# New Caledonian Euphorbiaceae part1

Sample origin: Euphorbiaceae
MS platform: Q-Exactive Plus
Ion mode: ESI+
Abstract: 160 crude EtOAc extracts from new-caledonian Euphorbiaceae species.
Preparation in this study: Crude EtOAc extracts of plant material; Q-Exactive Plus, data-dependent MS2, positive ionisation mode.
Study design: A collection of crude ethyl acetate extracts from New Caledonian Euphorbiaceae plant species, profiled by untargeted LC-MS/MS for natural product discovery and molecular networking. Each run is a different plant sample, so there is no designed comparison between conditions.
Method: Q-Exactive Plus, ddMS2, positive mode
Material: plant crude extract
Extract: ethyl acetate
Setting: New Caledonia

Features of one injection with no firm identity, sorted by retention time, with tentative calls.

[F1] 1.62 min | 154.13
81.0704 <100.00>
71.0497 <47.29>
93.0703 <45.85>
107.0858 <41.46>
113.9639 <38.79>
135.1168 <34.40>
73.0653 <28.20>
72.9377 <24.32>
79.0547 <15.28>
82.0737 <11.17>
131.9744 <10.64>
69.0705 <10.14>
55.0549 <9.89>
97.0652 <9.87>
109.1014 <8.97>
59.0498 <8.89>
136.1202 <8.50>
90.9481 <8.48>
Unassigned.

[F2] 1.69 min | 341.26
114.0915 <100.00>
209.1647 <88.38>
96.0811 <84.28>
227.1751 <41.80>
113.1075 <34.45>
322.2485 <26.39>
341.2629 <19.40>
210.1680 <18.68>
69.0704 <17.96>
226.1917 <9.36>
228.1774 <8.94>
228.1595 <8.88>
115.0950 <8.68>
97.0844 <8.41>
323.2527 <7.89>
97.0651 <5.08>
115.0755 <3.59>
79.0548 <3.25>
Small ions: 114.0915 C6H12NO+, 113.1075 C6H13N2+, 97.0651 C6H9O+, 96.0811 C6H10N+, 69.0704 C5H9+.

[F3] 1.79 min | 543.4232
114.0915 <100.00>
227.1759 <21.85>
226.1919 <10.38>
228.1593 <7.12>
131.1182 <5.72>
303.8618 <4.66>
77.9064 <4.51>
Small ions: 131.1182 C6H15N2O+, 114.0915 C6H12NO+.

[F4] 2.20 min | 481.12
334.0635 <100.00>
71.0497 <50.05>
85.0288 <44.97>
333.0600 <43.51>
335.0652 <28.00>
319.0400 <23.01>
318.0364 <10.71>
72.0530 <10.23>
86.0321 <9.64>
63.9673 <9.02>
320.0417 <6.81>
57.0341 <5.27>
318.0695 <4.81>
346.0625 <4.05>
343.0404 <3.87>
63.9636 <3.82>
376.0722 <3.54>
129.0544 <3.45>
Small ions: 85.0288 C4H5O2+, 71.0497 C4H7O+, 57.0341 C3H5O+.

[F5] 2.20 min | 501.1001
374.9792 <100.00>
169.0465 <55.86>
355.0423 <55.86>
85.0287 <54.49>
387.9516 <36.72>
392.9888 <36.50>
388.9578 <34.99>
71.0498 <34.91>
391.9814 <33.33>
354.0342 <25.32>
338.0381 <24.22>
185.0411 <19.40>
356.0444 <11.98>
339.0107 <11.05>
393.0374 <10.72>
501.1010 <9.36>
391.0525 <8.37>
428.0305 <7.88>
Small ions: 85.0287 C4H5O2+, 71.0498 C4H7O+.

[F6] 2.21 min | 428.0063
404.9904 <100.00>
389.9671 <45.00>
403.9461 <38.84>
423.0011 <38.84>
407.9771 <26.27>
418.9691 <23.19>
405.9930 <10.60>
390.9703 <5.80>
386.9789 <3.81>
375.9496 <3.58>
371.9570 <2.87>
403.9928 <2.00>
Reads as inorganic or metal-containing ion. Confidence 0.80.

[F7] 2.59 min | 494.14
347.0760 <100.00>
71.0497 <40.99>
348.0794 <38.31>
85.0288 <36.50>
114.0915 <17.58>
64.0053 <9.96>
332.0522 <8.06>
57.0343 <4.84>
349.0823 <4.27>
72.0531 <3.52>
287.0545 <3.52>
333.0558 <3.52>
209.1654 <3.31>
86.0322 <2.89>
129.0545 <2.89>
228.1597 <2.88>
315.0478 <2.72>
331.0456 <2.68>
Small ions: 114.0915 C6H12NO+, 85.0288 C4H5O2+, 71.0497 C4H7O+.

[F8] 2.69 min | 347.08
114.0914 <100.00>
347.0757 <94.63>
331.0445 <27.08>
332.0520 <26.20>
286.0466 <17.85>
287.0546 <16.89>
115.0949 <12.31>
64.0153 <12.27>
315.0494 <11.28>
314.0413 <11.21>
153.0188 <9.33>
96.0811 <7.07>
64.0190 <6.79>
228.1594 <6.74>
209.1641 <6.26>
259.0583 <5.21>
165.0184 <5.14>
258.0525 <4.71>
Reads as metal adduct ion. Confidence 0.53.

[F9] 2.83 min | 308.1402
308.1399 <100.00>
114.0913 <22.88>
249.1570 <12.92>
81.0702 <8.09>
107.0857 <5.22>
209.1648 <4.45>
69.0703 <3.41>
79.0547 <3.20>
Small ions: 114.0913 C6H12NO+, 107.0857 C8H11+, 81.0702 C6H9+, 79.0547 C6H7+, 69.0703 C5H9+.

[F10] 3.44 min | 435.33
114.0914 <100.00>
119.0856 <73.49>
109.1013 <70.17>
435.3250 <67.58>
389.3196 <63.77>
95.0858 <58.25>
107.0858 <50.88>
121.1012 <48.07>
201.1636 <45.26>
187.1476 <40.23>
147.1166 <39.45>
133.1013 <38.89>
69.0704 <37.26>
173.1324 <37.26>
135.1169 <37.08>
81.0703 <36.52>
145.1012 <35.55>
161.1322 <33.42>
Small ions: 173.1324 C13H17+, 161.1322 C12H17+, 145.1012 C11H13+, 119.0856 C9H11+, 114.0914 C6H12NO+, 109.1013 C8H13+, 107.0858 C8H11+, 95.0858 C7H11+, 81.0703 C6H9+, 69.0704 C5H9+.

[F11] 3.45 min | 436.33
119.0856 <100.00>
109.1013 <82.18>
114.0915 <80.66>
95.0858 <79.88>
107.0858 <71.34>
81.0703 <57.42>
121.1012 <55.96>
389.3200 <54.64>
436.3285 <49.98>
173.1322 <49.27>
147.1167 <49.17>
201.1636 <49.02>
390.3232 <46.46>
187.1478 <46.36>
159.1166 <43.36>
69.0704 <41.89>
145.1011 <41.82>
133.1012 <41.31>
Small ions: 173.1322 C13H17+, 159.1166 C12H15+, 145.1011 C11H13+, 119.0856 C9H11+, 114.0915 C6H12NO+, 109.1013 C8H13+, 107.0858 C8H11+, 95.0858 C7H11+, 81.0703 C6H9+, 69.0704 C5H9+.

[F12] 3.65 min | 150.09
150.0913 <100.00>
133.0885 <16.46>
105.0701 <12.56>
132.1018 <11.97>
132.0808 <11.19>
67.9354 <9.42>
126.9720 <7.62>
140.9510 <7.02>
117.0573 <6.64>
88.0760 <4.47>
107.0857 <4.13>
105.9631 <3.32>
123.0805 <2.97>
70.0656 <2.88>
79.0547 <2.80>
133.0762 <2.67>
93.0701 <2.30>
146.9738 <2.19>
Small ions: 132.0808 C9H10N+, 123.0805 C8H11O+, 107.0857 C8H11+, 105.0701 C8H9+, 93.0701 C7H9+, 88.0760 C4H10NO+, 79.0547 C6H7+, 70.0656 C4H8N+.

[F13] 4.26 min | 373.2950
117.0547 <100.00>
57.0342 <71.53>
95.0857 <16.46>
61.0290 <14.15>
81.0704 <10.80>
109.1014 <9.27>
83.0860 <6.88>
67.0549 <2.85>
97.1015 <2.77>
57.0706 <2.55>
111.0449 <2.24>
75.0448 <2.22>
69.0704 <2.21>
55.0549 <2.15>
Small ions: 117.0547 C5H9O3+, 109.1014 C8H13+, 95.0857 C7H11+, 83.0860 C6H11+, 81.0704 C6H9+, 61.0290 C2H5O2+.

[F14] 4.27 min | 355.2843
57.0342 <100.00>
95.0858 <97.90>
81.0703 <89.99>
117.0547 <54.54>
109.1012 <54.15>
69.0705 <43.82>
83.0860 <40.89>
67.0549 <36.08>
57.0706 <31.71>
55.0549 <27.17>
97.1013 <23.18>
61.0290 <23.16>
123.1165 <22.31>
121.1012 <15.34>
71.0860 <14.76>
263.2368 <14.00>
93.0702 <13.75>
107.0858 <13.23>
Small ions: 123.1165 C9H15+, 117.0547 C5H9O3+, 109.1012 C8H13+, 107.0858 C8H11+, 97.1013 C7H13+, 95.0858 C7H11+, 93.0702 C7H9+, 83.0860 C6H11+, 81.0703 C6H9+, 71.0860 C5H11+, 69.0705 C5H9+, 67.0549 C5H7+, 61.0290 C2H5O2+.

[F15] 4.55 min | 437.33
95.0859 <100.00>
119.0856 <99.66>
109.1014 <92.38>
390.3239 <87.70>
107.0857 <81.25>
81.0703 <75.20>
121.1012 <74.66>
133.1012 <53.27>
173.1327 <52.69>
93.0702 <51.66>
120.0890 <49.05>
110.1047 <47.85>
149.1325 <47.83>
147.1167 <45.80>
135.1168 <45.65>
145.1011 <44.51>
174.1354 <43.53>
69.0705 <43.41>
Small ions: 174.1354 C6H16N5O+, 173.1327 C13H17+, 149.1325 C11H17+, 145.1011 C11H13+, 119.0856 C9H11+, 109.1014 C8H13+, 107.0857 C8H11+, 95.0859 C7H11+, 93.0702 C7H9+, 81.0703 C6H9+, 69.0705 C5H9+.

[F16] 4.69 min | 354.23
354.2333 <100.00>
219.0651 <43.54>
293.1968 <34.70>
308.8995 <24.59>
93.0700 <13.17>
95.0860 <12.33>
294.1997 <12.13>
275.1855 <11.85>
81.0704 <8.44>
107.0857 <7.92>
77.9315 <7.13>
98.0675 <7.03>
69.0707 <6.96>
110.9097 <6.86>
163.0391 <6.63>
Small ions: 107.0857 C8H11+, 95.0860 C7H11+, 93.0700 C7H9+, 81.0704 C6H9+.

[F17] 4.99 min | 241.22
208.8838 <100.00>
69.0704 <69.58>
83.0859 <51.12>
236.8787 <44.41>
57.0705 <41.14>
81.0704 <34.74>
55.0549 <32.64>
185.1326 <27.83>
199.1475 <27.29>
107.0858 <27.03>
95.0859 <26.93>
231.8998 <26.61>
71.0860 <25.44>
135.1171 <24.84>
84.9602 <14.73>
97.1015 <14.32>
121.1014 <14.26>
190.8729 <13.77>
No annotation.

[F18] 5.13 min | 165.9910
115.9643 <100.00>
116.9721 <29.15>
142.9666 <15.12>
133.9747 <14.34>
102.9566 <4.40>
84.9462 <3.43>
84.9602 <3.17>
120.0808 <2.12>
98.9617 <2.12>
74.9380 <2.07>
Reads as inorganic or metal-containing ion. Confidence 0.80.

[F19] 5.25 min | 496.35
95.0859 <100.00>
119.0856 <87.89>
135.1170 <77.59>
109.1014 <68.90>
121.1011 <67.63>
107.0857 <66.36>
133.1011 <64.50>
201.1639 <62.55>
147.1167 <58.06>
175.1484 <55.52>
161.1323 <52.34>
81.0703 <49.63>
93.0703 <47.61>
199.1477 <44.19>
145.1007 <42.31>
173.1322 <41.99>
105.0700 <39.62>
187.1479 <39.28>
Small ions: 173.1322 C13H17+, 161.1323 C12H17+, 119.0856 C9H11+, 109.1014 C8H13+, 107.0857 C8H11+, 105.0700 C8H9+, 95.0859 C7H11+, 93.0703 C7H9+, 81.0703 C6H9+.

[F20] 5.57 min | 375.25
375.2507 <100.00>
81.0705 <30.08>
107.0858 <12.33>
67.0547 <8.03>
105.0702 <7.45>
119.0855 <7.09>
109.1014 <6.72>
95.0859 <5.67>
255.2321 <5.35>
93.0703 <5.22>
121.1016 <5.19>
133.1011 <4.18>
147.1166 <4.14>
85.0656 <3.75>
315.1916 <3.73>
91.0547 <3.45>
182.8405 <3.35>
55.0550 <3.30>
Small ions: 119.0855 C9H11+, 109.1014 C8H13+, 107.0858 C8H11+, 105.0702 C8H9+, 95.0859 C7H11+, 93.0703 C7H9+, 91.0547 C7H7+, 81.0705 C6H9+, 67.0547 C5H7+.

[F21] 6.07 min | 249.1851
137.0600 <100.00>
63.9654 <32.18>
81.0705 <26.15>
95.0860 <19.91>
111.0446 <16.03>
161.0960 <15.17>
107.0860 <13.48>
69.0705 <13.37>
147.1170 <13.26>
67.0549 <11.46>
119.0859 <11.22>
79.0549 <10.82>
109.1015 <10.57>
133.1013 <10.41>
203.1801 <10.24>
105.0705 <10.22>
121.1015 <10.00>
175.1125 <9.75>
Small ions: 161.0960 C11H13O+, 137.0600 C8H9O2+, 119.0859 C9H11+, 111.0446 C6H7O2+, 109.1015 C8H13+, 107.0860 C8H11+, 105.0705 C8H9+, 95.0860 C7H11+, 81.0705 C6H9+, 79.0549 C6H7+.

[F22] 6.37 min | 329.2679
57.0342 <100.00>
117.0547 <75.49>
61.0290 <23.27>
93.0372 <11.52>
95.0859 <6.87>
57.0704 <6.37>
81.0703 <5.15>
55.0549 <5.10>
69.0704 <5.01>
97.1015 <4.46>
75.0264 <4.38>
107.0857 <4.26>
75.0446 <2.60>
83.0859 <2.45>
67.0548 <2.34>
Small ions: 117.0547 C5H9O3+, 95.0859 C7H11+, 81.0703 C6H9+, 69.0704 C5H9+, 61.0290 C2H5O2+, 57.0704 C4H9+, 55.0549 C4H7+.

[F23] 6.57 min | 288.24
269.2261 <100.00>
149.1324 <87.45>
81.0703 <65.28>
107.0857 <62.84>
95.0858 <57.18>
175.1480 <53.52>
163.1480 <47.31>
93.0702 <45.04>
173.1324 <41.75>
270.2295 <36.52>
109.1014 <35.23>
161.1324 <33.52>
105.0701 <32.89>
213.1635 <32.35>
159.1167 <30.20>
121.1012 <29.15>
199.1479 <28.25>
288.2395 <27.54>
Small ions: 163.1480 C12H19+, 149.1324 C11H17+, 109.1014 C8H13+, 107.0857 C8H11+, 95.0858 C7H11+, 93.0702 C7H9+, 81.0703 C6H9+.

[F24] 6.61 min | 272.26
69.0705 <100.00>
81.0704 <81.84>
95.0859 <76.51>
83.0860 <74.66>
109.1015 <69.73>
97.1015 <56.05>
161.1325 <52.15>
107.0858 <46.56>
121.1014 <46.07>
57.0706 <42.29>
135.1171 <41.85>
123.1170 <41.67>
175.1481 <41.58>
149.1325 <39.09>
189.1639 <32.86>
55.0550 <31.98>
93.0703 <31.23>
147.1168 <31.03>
Small ions: 97.1015 C7H13+, 83.0860 C6H11+.

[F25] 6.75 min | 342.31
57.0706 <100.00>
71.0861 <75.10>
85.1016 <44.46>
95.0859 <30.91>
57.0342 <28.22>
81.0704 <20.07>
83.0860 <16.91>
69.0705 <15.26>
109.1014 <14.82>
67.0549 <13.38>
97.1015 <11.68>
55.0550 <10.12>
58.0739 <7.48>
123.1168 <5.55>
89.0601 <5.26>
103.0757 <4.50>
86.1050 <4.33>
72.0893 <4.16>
Small ions: 123.1168 C9H15+, 109.1014 C8H13+, 97.1015 C7H13+, 95.0859 C7H11+, 89.0601 C4H9O2+, 85.1016 C6H13+, 83.0860 C6H11+, 81.0704 C6H9+, 71.0861 C5H11+, 69.0705 C5H9+.
